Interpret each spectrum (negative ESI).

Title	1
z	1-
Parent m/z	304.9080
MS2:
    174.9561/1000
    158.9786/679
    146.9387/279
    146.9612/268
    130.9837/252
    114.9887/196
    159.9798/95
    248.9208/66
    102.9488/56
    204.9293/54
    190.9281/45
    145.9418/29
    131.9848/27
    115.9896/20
Likely inorganic or metal-containing ion. Confidence 0.80. Retention time: 0.5 min. Collision energy 30.

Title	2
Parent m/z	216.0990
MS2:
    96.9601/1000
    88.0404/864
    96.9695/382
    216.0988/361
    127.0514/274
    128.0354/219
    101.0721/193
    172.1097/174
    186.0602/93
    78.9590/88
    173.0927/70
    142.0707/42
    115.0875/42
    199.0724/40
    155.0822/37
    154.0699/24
C8H14N3O4-; most likely C8H15N3O4 as [M-H]-. No structure assigned. Confidence 1.00. Retention time: 0.7 min. Collision energy 30.
Fragment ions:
88.0404 C3H6NO2-
101.0721 C4H9N2O-
115.0875 C5H11N2O-
127.0514 C5H7N2O2- (C3H7NO2 lost)
128.0354 C5H6NO3- (C3H8N2O lost)
172.1097 C7H14N3O2- (CO2 lost)
173.0927 C7H13N2O3- (HNCO lost)
199.0724 C8H11N2O4- (NH3 lost)
216.0988 C8H14N3O4- (precursor)

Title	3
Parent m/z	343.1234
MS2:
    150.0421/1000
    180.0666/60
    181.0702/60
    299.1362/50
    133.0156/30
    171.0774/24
Best ion formula, uncertain: C15H20NO8-. The selected precursor is its M+1 isotope peak. Retention time: 1.0 min. Collision energy 30.

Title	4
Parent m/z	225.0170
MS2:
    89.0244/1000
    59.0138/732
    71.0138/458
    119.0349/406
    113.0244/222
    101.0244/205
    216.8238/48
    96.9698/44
Tentative formulas, best first: C6H10O7P- (95% of fragment height). If right, neutral C6H11O7P, [M-H]-. Under C6H10O7P-: peaks explained: 119.0349 C4H7O4-, 113.0244 C5H5O3-, 101.0244 C4H5O3-, 96.9698 H2O4P-, 89.0244 C3H5O3-, 71.0138 C3H3O2-, 59.0138 C2H3O2-. The spectrum may be mixed. Retention time: 1.2 min. Collision energy 30.

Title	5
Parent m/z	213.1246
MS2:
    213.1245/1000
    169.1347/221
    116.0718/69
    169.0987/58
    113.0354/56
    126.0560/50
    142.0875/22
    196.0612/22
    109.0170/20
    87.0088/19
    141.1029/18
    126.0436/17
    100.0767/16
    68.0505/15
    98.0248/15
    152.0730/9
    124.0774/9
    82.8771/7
Likely H-Pro-Val-OH, CC(C)C(NC(=O)C1CCCN1)C(=O)O or a close isomer (C10H18N2O3, [M-H]-). Likely class: Carboxylic acids and derivatives. Confidence 0.82. Retention time: 1.2 min. Collision energy 30.
Candidates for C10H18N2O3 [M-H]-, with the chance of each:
0.82 H-Pro-Val-OH, CC(C)C(NC(=O)C1CCCN1)C(=O)O
0.18 something else
Fragment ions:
68.0505 C4H6N-
87.0088 C3H3O3-
98.0248 C4H4NO2-
100.0767 C5H10NO-
113.0354 C4H5N2O2-
116.0718 C5H10NO2- (C5H7NO lost)
126.0560 C6H8NO2- (C4H9NO lost)
141.1029 C7H13N2O- (C3H4O2 lost)
142.0875 C7H12NO2- (C3H5NO lost)
169.0987 C8H13N2O2- (C2H4O lost)
169.1347 C9H17N2O- (CO2 lost)
213.1245 C10H17N2O3- (precursor)

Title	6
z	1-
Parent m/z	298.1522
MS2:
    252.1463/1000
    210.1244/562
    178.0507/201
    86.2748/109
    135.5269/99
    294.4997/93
The ion is C12H20N5O4-. Confidence 0.99. Retention time: 1.3 min. Collision energy 30.
Fragment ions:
178.0507 C9H8NO3-
210.1244 C10H16N3O2- (C2H4N2O2 lost)
252.1463 C11H18N5O2- (CH2O2 lost)

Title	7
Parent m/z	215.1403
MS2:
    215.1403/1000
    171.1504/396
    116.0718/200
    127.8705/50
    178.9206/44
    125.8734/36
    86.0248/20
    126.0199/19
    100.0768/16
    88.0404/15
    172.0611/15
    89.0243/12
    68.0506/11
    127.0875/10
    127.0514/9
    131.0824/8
Tentatively Valylvaline, CC(C)C(N)C(=O)NC(C(=O)O)C(C)C or a related isomer (C10H20N2O3, [M-H]-). Likely class: Carboxylic acids and derivatives. Confidence 0.60. The spectrum may be mixed. Retention time: 1.7 min. Collision energy 30.
Candidates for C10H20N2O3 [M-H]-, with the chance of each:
0.60 Valylvaline, CC(C)C(N)C(=O)NC(C(=O)O)C(C)C
0.10 2-(2-aminopentanoylamino)-3-methylbutanoic acid, CCCC(N)C(=O)NC(C(=O)O)C(C)C
0.03 2-[[(2S)-2-amino-3-methylbutanoyl]amino]pentanoic acid, CCCC(NC(=O)C(N)C(C)C)C(=O)O
0.27 something else
Fragment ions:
86.0248 C3H4NO2-
100.0768 C5H10NO-
116.0718 C5H10NO2- (C5H9NO lost)
171.1504 C9H19N2O- (CO2 lost)
215.1403 C10H19N2O3- (precursor)

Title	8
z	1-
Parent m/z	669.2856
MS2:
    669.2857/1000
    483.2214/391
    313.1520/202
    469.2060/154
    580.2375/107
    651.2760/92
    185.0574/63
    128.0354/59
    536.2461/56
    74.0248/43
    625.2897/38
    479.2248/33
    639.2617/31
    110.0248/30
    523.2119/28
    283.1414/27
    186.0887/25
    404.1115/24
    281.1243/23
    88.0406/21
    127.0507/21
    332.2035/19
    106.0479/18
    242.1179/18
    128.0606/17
C27H41N8O12-; most likely C27H42N8O12 as [M-H]-. No structure assigned. Confidence 0.76. Retention time: 2.8 min. Collision energy 30.
Fragment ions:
74.0248 C2H4NO2-
88.0406 C3H6NO2-
110.0248 C5H4NO2-
127.0507 C5H7N2O2-
128.0354 C5H6NO3-
186.0887 C7H12N3O3-
242.1179 C15H16NO2-
281.1243 C11H21O8-
283.1414 C12H19N4O4-
313.1520 C13H21N4O5-
469.2060 C19H29N6O8-
483.2214 C20H31N6O8-
523.2119 C17H31N8O11-
580.2375 C24H34N7O10- (C3H7NO2 lost)
651.2760 C27H39N8O11- (H2O lost)
669.2857 C27H41N8O12- (precursor)

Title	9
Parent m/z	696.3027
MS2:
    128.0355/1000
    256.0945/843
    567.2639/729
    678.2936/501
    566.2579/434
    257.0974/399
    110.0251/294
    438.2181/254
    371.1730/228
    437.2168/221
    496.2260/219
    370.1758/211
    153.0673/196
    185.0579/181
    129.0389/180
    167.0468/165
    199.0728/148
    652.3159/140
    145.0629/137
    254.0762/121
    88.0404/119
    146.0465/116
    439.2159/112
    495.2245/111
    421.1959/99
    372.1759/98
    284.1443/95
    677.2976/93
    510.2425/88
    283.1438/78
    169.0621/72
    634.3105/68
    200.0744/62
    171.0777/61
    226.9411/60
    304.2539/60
Fragments with one fitting formula: 171.0777 C7H11N2O3-, 169.0621 C7H9N2O3-, 153.0673 C7H9N2O2-, 128.0355 C5H6NO3-, 110.0251 C5H4NO2-, 88.0404 C3H6NO2-. Retention time: 2.8 min. Collision energy 30.

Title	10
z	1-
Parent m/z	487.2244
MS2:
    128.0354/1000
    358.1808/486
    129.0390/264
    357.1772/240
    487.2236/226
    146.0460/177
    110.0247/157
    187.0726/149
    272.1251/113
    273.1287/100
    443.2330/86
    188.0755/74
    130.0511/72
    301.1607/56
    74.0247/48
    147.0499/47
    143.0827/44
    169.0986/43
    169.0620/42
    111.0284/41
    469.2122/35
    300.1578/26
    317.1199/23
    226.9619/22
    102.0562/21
The ion is C20H32N5O9-. The selected precursor is its M+1 isotope peak. Confidence 0.98. Retention time: 3.0 min. Collision energy 30.

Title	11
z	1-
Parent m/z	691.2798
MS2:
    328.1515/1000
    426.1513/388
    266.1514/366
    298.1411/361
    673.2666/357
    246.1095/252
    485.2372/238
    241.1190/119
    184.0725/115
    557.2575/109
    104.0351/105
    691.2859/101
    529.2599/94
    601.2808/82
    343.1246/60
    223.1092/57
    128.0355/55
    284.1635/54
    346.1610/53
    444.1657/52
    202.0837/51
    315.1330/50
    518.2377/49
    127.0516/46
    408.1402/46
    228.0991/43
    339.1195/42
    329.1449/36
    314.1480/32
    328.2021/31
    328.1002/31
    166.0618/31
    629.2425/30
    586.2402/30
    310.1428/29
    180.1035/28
Best ion formula, uncertain: C27H43N6O15-. This ion alone may not settle the call. Confidence 0.81. Retention time: 3.1 min. Collision energy 30.
Fragment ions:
104.0351 C3H6NO3-
127.0516 C5H7N2O2-
128.0355 C5H6NO3-
184.0725 C7H10N3O3-
202.0837 C7H12N3O4-
223.1092 C11H15N2O3-
228.0991 C9H14N3O4-
241.1190 C11H17N2O4-
246.1095 C9H16N3O5-
266.1514 C13H20N3O3-
298.1411 C13H20N3O5-
328.1515 C14H22N3O6-
339.1195 C15H19N2O7-
426.1513 C18H24N3O9-
485.2372 C20H33N6O8-
691.2859 C27H43N6O15- (precursor)

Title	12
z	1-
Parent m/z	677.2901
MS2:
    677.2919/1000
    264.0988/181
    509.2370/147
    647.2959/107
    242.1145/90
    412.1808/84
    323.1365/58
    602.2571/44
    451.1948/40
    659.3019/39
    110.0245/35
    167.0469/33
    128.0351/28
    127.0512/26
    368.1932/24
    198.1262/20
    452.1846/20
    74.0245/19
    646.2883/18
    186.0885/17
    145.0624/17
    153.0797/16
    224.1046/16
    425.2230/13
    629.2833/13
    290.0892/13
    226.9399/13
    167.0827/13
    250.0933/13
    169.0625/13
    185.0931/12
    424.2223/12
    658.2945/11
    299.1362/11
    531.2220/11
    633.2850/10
C29H41N8O11-; most likely C29H42N8O11 as [M-H]-. No structure assigned. A better scan would help confirm this. Confidence 0.91. Retention time: 3.1 min. Collision energy 30.
Fragment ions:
74.0245 C2H4NO2-
110.0245 C5H4NO2-
127.0512 C5H7N2O2-
128.0351 C5H6NO3-
145.0624 C5H9N2O3-
167.0469 C7H7N2O3-
167.0827 C8H11N2O2-
169.0625 C7H9N2O3-
185.0931 C8H13N2O3-
186.0885 C7H12N3O3-
224.1046 C10H14N3O3-
242.1145 C10H16N3O4-
250.0933 C9H16NO7-
264.0988 C12H14N3O4-
299.1362 C12H19N4O5-
412.1808 C12H26N7O9-
451.1948 C19H27N6O7-
509.2370 C22H33N6O8-
531.2220 C24H31N6O8-
602.2571 C27H36N7O9- (C2H5NO2 lost)
677.2919 C29H41N8O11- (precursor)

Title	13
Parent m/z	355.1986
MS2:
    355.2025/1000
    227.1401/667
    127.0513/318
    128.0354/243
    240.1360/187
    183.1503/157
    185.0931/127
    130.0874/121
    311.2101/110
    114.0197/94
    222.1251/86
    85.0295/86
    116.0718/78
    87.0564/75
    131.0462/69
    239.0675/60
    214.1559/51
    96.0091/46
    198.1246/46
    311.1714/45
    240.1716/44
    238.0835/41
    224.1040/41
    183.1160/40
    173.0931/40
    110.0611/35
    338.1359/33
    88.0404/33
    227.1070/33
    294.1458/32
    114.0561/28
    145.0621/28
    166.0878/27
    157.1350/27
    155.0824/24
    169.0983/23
Tentative formulas, best first: C16H27N4O5- (92% of fragment height). If right, neutral C16H28N4O5, [M-H]-. Under C16H27N4O5-: fragments: 294.1458 C14H20N3O4-, 240.1716 C12H22N3O2-, 240.1360 C11H18N3O3-, 239.0675 C10H11N2O5-, 238.0835 C10H12N3O4-, 227.1401 C11H19N2O3-, 224.1040 C10H14N3O3-, 222.1251 C11H16N3O2-, 214.1559 C10H20N3O2-, 198.1246 C9H16N3O2-, 185.0931 C8H13N2O3-, 183.1503 C10H19N2O-, 173.0931 C7H13N2O3-, 166.0878 C9H12NO2-, 157.1350 C8H17N2O-, 145.0621 C5H9N2O3-, 131.0462 C4H7N2O3-, 130.0874 C6H12NO2-, 128.0354 C5H6NO3-, 127.0513 C5H7N2O2-, 116.0718 C5H10NO2-, 114.0561 C5H8NO2-, 114.0197 C4H4NO3-, 110.0611 C6H8NO-, 96.0091 C4H2NO2-, 88.0404 C3H6NO2-, 87.0564 C3H7N2O-, 85.0295 C4H5O2-. Retention time: 3.2 min. Collision energy 30.

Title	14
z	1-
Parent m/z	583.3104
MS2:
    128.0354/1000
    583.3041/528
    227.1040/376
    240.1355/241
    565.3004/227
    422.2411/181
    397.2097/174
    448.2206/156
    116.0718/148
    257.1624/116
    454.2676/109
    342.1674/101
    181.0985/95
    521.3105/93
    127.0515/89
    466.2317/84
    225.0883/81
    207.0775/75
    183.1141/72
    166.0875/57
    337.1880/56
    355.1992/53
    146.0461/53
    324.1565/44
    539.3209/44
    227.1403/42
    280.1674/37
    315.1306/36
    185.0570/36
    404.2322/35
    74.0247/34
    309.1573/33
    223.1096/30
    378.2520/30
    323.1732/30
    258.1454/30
Neutral losses: H2O to 565.3004, C5H7NO3 to 454.2676. Tentative formulas, best first: C26H43N6O9- (100% of fragment height). If right, neutral C26H44N6O9, [M-H]-. Under C26H43N6O9-: fragments: 565.3004 C26H41N6O8-, 539.3209 C25H43N6O7-, 521.3105 C25H41N6O6-, 466.2317 C21H32N5O7-, 454.2676 C21H36N5O6-, 448.2206 C21H30N5O6-, 422.2411 C20H32N5O5-, 397.2097 C18H29N4O6-, 355.1992 C16H27N4O5-, 342.1674 C15H24N3O6-, 337.1880 C16H25N4O4-, 324.1565 C15H22N3O5-, 257.1624 C11H21N4O3-, 240.1355 C11H18N3O3-, 227.1403 C11H19N2O3-, 227.1040 C10H15N2O4-, 225.0883 C10H13N2O4-, 207.0775 C10H11N2O3-, 183.1141 C9H15N2O2-, 181.0985 C9H13N2O2-, 166.0875 C9H12NO2-, 146.0461 C5H8NO4-, 128.0354 C5H6NO3-, 127.0515 C5H7N2O2-, 116.0718 C5H10NO2-. Retention time: 3.4 min. Collision energy 30.

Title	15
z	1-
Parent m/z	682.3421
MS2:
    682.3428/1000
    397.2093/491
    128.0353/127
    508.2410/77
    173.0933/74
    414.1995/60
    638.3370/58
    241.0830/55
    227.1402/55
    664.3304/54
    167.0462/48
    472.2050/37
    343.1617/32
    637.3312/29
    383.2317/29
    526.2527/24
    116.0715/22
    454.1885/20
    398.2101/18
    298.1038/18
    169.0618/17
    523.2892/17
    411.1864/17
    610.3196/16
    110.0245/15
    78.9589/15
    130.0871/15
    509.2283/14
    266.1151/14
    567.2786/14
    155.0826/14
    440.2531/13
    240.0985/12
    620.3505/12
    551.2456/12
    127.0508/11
Neutral losses: H2O to 664.3304. Fragments with one fitting formula: 173.0933 C7H13N2O3-, 128.0353 C5H6NO3-. Retention time: 3.4 min. Collision energy 30.

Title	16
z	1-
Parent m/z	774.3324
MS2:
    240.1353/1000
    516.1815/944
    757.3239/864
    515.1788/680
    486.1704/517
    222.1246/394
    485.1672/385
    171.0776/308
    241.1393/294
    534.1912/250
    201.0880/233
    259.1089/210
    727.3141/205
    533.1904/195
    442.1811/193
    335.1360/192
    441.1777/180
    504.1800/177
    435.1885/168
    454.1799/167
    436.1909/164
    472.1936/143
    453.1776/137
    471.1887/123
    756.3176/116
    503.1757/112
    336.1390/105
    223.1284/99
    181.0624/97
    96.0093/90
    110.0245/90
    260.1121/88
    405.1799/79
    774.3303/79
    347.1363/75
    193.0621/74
C35H48N7O13-; most likely C35H49N7O13 as [M-H]-. No structure assigned. A better scan would help confirm this. Confidence 0.89. Retention time: 3.6 min. Collision energy 30.
Fragment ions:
96.0093 C4H2NO2-
110.0245 C5H4NO2-
171.0776 C7H11N2O3-
181.0624 C8H9N2O3-
193.0621 C9H9N2O3-
201.0880 C8H13N2O4-
222.1246 C11H16N3O2-
240.1353 C11H18N3O3-
259.1089 C14H15N2O3-
335.1360 C15H19N4O5-
336.1390 C24H18NO-
347.1363 C16H19N4O5-
454.1799 C15H28N5O11-
471.1887 C23H27N4O7-
472.1936 C20H30N3O10-
486.1704 C15H28N5O13-
504.1800 C29H28O8-•
515.1788 C24H27N4O9-
516.1815 C19H28N6O11-•
774.3303 C35H48N7O13- (precursor)

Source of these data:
Organism or sample type: Lacticaseibacillus casei
Instrument: Thermo Orbitrap Exploris 120
Sample metadata: genotype: evolved strain; method: negative ion mode, reversed phase; medium: MRS; treatment: hydrogen peroxide oxidative stress; material: bacterial cells; dose: 1.5 mM; time: 2 hours
Title: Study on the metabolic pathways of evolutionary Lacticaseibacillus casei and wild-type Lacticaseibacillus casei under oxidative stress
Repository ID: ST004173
